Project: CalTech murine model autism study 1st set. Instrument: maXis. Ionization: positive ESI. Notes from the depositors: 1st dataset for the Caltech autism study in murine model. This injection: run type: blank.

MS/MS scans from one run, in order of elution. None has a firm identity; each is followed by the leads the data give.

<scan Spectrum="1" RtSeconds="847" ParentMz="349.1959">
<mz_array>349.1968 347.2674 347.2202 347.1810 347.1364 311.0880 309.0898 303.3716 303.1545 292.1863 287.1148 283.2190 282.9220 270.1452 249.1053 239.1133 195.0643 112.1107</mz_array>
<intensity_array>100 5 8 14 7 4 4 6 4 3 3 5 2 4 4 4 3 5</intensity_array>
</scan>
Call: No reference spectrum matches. No formula scored well. Precursor loses C2H6O to 303.1545. Small ions: 112.1107 C7H14N+.

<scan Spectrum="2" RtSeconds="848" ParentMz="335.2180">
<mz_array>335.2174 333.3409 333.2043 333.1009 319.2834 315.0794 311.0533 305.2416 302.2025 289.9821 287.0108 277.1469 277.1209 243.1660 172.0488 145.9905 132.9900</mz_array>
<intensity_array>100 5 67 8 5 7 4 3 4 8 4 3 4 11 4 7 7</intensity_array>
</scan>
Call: Ion formula probably C18H32NaO4+.

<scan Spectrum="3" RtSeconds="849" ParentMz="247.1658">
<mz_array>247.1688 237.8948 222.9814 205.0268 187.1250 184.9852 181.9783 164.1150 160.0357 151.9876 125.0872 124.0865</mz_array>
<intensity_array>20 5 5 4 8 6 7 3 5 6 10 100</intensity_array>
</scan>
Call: Ion formula probably C12H19N6+. This scan alone may not settle the call.
Peak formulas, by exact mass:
  124.0865 C6H10N3+ (loss of C6H9N3)

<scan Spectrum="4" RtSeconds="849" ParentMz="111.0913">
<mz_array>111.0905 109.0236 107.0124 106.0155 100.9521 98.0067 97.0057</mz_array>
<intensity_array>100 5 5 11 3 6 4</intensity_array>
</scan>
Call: Ion formula probably C6H11N2+.

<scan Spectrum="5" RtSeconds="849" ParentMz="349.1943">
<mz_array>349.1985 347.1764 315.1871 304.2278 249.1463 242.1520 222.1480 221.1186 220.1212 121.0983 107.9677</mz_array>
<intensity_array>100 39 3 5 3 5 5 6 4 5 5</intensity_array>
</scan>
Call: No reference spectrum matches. Ranked ion formulas (unconfirmed): C19H29N2O2S+ (score 0.14, explains 67%).

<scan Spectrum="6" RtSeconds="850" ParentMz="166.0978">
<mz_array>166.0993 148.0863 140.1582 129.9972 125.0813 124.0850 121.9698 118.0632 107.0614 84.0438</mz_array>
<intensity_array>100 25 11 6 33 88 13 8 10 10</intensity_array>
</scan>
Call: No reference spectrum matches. No formula scored well. Precursor loses H2O to 148.0863. Small ions: 84.0438 C4H6NO+.

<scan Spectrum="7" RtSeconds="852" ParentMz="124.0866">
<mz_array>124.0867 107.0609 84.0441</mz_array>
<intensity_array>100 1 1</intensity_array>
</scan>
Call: Ion formula probably C6H10N3+. Possibly formed in the source.
Peak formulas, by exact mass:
  124.0867 precursor
  107.0609 C6H7N2+ (loss of NH3)

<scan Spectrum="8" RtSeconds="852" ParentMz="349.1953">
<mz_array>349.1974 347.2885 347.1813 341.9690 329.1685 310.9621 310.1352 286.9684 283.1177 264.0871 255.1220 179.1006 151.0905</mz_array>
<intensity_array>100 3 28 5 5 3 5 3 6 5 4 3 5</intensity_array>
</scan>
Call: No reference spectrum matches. Ranked ion formulas (unconfirmed): C15H29N2O7+ (score 0.08, explains 40%).
